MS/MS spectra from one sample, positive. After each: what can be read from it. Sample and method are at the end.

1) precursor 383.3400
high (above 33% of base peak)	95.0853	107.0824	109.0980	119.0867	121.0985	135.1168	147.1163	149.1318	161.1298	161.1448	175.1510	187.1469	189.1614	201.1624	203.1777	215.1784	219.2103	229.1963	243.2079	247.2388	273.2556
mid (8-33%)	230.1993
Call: Unassigned. Eluted at 6.5 min.

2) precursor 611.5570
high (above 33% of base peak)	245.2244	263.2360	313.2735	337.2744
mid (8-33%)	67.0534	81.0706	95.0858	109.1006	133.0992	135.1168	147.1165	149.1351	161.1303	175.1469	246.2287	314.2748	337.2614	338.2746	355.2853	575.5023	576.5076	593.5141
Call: Not annotated. Eluted at 6.5 min.

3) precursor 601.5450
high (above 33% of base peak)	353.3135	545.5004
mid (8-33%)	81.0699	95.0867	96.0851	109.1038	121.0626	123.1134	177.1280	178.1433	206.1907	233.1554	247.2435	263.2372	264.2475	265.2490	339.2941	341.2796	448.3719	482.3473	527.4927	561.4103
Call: Unassigned. Eluted at 7.0 min.

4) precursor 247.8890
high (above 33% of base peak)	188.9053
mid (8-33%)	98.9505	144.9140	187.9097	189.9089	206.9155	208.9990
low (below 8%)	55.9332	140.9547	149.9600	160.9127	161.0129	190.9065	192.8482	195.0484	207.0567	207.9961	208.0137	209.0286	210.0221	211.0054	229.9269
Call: Likely inorganic or metal-containing ion. Confidence 0.65. Eluted at 3.0 min.

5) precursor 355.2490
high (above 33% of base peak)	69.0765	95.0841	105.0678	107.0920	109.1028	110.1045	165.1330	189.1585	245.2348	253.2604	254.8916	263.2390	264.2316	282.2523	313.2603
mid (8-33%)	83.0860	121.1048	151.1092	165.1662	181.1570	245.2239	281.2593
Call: Tentative composition C20H35O5+. Eluted at 7.0 min.

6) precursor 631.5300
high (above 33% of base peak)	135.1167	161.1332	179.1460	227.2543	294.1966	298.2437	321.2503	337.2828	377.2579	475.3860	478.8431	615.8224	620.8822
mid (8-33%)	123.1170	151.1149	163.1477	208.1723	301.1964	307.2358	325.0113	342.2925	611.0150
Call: Tentative composition C40H71O5+. A better scan would help confirm this. Eluted at 7.4 min.

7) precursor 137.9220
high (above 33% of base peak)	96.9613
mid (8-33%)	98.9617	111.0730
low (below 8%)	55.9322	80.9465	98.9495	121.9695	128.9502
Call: Likely inorganic or metal-containing ion. Confidence 0.80. Eluted at 3.7 min.

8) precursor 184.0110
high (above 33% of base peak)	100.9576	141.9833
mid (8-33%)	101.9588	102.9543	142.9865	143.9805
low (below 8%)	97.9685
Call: Likely inorganic or metal-containing ion. Confidence 0.80. Eluted at 5.6 min.

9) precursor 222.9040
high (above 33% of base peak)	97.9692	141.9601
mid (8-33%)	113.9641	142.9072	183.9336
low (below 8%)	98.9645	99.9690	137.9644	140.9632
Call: Likely inorganic or metal-containing ion. Confidence 0.80. Eluted at 4.3 min.

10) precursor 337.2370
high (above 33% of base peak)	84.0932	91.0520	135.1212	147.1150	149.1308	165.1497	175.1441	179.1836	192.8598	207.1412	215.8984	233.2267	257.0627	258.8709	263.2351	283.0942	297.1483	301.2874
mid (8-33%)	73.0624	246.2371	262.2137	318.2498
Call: Tentative composition C20H33O4+. A better scan would help confirm this. Eluted at 6.6 min.

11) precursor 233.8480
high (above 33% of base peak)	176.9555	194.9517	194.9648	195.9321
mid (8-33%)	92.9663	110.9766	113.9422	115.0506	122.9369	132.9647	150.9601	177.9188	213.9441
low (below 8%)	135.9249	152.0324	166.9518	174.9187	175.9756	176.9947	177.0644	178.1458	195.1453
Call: Likely inorganic or metal-containing ion. Confidence 0.65. Eluted at 4.5 min.

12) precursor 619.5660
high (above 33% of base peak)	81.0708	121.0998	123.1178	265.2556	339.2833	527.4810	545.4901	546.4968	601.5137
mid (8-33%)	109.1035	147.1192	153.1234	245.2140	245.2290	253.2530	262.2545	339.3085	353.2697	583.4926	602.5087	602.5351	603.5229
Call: Tentative composition C40H75O4+. Eluted at 7.5 min.

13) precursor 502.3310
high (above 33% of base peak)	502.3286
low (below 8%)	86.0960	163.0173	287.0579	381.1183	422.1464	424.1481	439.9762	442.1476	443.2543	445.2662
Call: Tentative composition C26H49NO6P+. A better scan would help confirm this. Eluted at 5.8 min.

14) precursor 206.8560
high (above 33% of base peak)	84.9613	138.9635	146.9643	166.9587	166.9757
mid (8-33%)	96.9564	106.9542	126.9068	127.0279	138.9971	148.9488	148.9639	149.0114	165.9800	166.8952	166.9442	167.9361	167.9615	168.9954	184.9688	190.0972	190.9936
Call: Likely inorganic or metal-containing ion. Confidence 0.65. Eluted at 3.6 min.

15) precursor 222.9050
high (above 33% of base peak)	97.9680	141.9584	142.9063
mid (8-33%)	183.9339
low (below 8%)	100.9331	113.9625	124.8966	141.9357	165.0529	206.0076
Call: Likely inorganic or metal-containing ion. Confidence 0.80. Eluted at 2.8 min.

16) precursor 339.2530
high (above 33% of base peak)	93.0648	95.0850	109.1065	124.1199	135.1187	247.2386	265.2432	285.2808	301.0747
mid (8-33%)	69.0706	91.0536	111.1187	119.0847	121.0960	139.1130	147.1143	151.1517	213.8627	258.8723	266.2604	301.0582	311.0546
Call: Tentative composition C20H35O4+. Eluted at 6.9 min.

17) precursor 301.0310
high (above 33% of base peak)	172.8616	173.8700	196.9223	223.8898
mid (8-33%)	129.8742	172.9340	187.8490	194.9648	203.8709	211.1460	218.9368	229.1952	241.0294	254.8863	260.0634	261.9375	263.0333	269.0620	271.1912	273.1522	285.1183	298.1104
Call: Likely inorganic or metal-containing ion. Confidence 0.65. Eluted at 4.0 min.

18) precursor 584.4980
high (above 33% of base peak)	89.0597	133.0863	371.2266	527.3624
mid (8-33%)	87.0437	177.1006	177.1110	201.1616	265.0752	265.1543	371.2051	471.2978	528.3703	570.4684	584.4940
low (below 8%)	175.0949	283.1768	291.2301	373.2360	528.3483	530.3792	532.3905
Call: Unassigned. Eluted at 7.1 min.

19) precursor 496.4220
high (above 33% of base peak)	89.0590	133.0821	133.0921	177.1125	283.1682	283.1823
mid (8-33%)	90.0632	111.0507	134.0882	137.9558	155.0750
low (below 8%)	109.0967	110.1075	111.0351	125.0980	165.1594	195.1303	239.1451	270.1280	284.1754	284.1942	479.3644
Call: Tentative composition C26H58NO7+. Much of the strong signal is not assigned to this ion. Eluted at 7.1 min.

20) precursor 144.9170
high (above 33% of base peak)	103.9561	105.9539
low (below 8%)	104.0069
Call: Likely inorganic or metal-containing ion. Confidence 0.80. Eluted at 6.0 min.

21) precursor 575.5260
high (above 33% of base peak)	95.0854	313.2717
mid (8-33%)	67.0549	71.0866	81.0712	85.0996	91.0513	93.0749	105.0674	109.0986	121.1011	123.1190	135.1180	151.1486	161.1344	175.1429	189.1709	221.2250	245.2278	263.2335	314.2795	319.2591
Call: Not annotated. Eluted at 6.3 min.

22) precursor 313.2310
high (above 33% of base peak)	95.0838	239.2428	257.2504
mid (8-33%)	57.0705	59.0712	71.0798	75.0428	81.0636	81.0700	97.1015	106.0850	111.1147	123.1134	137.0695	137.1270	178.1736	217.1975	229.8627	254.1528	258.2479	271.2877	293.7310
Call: Unknown. Eluted at 7.2 min.

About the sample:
Organism listed for the study: Lecanicillium psalliotae
Acquired on: Xevo TQ MS
Study design: Pure cultures of the hyperparasitic fungus Lecanicillium psalliotae were grown on different solid substrates (oats, brown rice, white rice, coffee) to compare their metabolite profiles. Runs include blanks and a pooled QC.
Strain: H35
Study: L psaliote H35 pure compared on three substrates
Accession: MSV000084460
